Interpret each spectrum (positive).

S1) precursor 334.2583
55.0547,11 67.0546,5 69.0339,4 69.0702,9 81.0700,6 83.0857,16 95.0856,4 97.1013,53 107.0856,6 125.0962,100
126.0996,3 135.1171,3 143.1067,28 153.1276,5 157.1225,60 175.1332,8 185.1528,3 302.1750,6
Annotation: Best ion formula, uncertain: C17H36NO5+. tR 277 s.
Fragment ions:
  175.1332 C9H19O3+
  157.1225 C9H17O2+
  153.1276 C10H17O+
  143.1067 C8H15O2+
  125.0962 C8H13O+
  107.0856 C8H11+
  97.1013 C7H13+
  95.0856 C7H11+
  83.0857 C6H11+
  81.0700 C6H9+
  69.0702 C5H9+
  67.0546 C5H7+
  55.0547 C4H7+

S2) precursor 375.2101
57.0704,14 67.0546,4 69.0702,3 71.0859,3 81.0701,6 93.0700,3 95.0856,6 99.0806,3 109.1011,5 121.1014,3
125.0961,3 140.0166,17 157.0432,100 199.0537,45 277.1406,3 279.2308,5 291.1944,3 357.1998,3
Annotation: Candidate ion formulas, none certain: C21H31N2O2S+ (91% of fragment height). The first would be C21H30N2O2S as [M+H]+. If C21H31N2O2S+: main product ions: 157.0432 C6H9N2OS+, 140.0166 C6H6NOS+, 109.1011 C8H13+, 95.0856 C7H11+, 81.0701 C6H9+, 57.0704 C4H9+. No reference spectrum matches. tR 278 s.

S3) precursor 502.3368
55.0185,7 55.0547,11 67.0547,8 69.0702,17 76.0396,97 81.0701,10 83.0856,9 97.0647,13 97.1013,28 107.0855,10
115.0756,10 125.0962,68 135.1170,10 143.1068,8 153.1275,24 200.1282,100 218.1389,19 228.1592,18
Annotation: Best ion formula, uncertain: C26H48NO8+. tR 279 s.
Fragment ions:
  228.1592 C12H22NO3+
  218.1389 C10H20NO4+
  200.1282 C10H18NO3+
  153.1275 C10H17O+
  143.1068 C8H15O2+
  135.1170 C10H15+
  125.0962 C8H13O+
  115.0756 C6H11O2+
  107.0855 C8H11+
  97.1013 C7H13+
  97.0647 C6H9O+
  83.0856 C6H11+
  81.0701 C6H9+
  76.0396 C2H6NO2+
  69.0702 C5H9+
  67.0547 C5H7+
  55.0547 C4H7+
  55.0185 C3H3O+

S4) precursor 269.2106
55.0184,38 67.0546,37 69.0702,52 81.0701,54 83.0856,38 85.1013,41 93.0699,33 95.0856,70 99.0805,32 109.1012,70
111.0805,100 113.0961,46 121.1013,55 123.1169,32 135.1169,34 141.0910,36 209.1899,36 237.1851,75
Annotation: Precursor loses CH4O to 237.1851, C2H4O2 to 209.1899. Low-mass fragments fit 135.1169 C10H15+, 123.1169 C9H15+, 121.1013 C9H13+, 109.1012 C8H13+, 95.0856 C7H11+, 93.0699 C7H9+, 85.1013 C6H13+, 83.0856 C6H11+, 81.0701 C6H9+, 69.0702 C5H9+, 67.0546 C5H7+, 55.0184 C3H3O+. No formula scored well. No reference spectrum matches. tR 280 s.

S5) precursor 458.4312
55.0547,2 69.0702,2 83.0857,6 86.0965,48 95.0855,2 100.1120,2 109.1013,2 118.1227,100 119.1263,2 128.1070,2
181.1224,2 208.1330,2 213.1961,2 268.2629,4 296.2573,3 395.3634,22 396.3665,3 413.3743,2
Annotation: Low-mass fragments fit 118.1227 C6H16NO+, 86.0965 C5H12N+, 83.0857 C6H11+. Possible markers: 86.0965 (leucine or isoleucine immonium). Candidate ion formulas, none certain: C26H56N3O3+ (89% of fragment height). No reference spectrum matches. tR 296 s.

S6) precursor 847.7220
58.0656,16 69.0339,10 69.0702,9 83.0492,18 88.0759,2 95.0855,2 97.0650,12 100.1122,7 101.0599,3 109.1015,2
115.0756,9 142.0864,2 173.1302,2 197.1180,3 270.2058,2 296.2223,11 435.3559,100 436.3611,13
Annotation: Low-mass fragments fit 115.0756 C6H11O2+, 100.1122 C6H14N+, 97.0650 C6H9O+, 69.0702 C5H9+, 69.0339 C4H5O+, 58.0656 C3H8N+. No formula scored well. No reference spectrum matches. tR 297 s.

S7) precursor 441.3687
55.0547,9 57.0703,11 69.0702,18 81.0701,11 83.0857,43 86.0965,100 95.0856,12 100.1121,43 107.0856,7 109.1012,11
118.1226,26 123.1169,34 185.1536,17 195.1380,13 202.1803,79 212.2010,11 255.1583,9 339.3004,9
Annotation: Best ion formula, uncertain: C25H49N2O4+. tR 299 s.
Fragment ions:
  339.3004 C20H39N2O2+
  255.1583 C14H23O4+
  212.2010 C13H26NO+
  202.1803 C11H24NO2+
  195.1380 C12H19O2+
  185.1536 C11H21O2+
  123.1169 C9H15+
  118.1226 C6H16NO+
  109.1012 C8H13+
  107.0856 C8H11+
  100.1121 C6H14N+
  95.0856 C7H11+
  86.0965 C5H12N+
  83.0857 C6H11+
  81.0701 C6H9+
  69.0702 C5H9+
  57.0703 C4H9+
  55.0547 C4H7+

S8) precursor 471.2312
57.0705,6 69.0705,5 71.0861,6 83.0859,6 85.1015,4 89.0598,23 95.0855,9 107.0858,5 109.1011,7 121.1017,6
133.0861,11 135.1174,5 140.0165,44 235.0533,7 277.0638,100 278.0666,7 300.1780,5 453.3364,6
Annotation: Low-mass fragments fit 135.1174 C10H15+, 121.1017 C9H13+, 109.1011 C8H13+, 95.0855 C7H11+, 89.0598 C4H9O2+, 83.0859 C6H11+, 71.0861 C5H11+, 57.0705 C4H9+. Possible markers: 89.0598 (polyethylene glycol unit). No formula scored well. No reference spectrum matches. tR 300 s.

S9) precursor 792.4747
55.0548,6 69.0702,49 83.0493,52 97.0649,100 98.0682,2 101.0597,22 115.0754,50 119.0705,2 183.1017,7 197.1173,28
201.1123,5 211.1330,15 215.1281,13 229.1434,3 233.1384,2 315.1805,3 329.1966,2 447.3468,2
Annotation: Low-mass fragments fit 69.0702 C5H9+, 55.0548 C4H7+. No formula scored well. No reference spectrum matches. tR 300 s.

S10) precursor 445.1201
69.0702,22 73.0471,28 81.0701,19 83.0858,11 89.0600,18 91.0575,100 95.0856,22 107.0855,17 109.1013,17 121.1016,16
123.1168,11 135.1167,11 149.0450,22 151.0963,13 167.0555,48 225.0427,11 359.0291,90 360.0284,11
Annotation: [M+K]+ of C20H26N2O5S; a weak lead is alacepril, CC(=O)SCC(C)C(=O)N1CCCC1C(=O)NC(Cc1ccccc1)C(=O)O or something close to it. tR 311 s.
Fragment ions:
  360.0284 C15H15KNO5S+ (C5H11N lost)
  225.0427 C11H10KN2O+
  151.0963 C6H15O4+
  149.0450 C5H9O5+
  135.1167 C10H15+
  123.1168 C9H15+
  121.1016 C9H13+
  109.1013 C8H13+
  107.0855 C8H11+
  95.0856 C7H11+
  91.0575 C4H11S+
  83.0858 C6H11+
  81.0701 C6H9+
  69.0702 C5H9+
Chance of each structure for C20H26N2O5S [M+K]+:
  alacepril, CC(=O)SCC(C)C(=O)N1CCCC1C(=O)NC(Cc1ccccc1)C(=O)O (0.58)
  none of these (0.42)

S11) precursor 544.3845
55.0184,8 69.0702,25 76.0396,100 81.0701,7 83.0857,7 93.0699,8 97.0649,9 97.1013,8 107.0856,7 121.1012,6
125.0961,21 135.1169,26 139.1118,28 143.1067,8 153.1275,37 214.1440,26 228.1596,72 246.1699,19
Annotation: Best ion formula, uncertain: C29H54NO8+. tR 312 s.
Fragment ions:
  246.1699 C12H24NO4+
  228.1596 C12H22NO3+
  214.1440 C11H20NO3+
  153.1275 C10H17O+
  143.1067 C8H15O2+
  139.1118 C9H15O+
  135.1169 C10H15+
  125.0961 C8H13O+
  121.1012 C9H13+
  107.0856 C8H11+
  97.1013 C7H13+
  97.0649 C6H9O+
  93.0699 C7H9+
  83.0857 C6H11+
  81.0701 C6H9+
  76.0396 C2H6NO2+
  69.0702 C5H9+
  55.0184 C3H3O+

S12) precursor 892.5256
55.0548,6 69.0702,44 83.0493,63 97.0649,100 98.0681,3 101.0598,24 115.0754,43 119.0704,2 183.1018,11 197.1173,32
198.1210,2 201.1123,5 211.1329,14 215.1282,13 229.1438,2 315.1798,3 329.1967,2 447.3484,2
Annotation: Best ion formula, uncertain: C44H78NO17+. tR 313 s.
Fragment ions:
  215.1282 C11H19O4+
  211.1329 C12H19O3+
  201.1123 C10H17O4+
  197.1173 C11H17O3+
  183.1018 C10H15O3+
  115.0754 C6H11O2+
  101.0598 C5H9O2+
  97.0649 C6H9O+
  83.0493 C5H7O+
  69.0702 C5H9+
  55.0548 C4H7+

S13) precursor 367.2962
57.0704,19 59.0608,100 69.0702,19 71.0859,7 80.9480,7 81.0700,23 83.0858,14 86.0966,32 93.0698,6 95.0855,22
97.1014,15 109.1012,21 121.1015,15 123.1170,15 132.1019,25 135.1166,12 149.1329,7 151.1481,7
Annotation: Low-mass fragments fit 151.1481 C11H19+, 149.1329 C11H17+, 135.1166 C10H15+, 123.1170 C9H15+, 121.1015 C9H13+, 109.1012 C8H13+, 97.1014 C7H13+, 95.0855 C7H11+, 93.0698 C7H9+, 86.0966 C5H12N+, 83.0858 C6H11+, 81.0700 C6H9+, 71.0859 C5H11+, 69.0702 C5H9+, 59.0608 C2H7N2+, 57.0704 C4H9+. Possible markers: 86.0966 (leucine or isoleucine immonium). Candidate ion formulas, none certain: C21H39N2O3+ (94% of fragment height). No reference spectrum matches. tR 314 s.

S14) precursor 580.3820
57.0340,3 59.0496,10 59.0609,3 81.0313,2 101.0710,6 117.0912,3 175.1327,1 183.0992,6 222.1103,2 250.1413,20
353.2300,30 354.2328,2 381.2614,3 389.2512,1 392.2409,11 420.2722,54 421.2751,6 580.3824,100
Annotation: Low-mass fragments fit 101.0710 C4H9N2O+, 59.0496 C3H7O+. No formula scored well. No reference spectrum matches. tR 324 s.

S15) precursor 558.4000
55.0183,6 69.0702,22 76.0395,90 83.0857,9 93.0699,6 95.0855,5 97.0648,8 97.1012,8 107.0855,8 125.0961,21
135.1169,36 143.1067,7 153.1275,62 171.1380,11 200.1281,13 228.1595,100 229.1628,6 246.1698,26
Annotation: Best ion formula, uncertain: C30H56NO8+. tR 324 s.
Fragment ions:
  246.1698 C12H24NO4+
  228.1595 C12H22NO3+
  200.1281 C10H18NO3+
  171.1380 C10H19O2+
  153.1275 C10H17O+
  143.1067 C8H15O2+
  135.1169 C10H15+
  125.0961 C8H13O+
  107.0855 C8H11+
  97.1012 C7H13+
  97.0648 C6H9O+
  95.0855 C7H11+
  93.0699 C7H9+
  83.0857 C6H11+
  76.0395 C2H6NO2+
  69.0702 C5H9+
  55.0183 C3H3O+

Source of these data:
Source given for the study: environmental samples
MS platform: Q Exactive
Preparation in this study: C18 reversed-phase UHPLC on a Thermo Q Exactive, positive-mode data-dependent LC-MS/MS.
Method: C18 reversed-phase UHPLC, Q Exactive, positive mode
Project: EMP 500 Metabolomics
Tags: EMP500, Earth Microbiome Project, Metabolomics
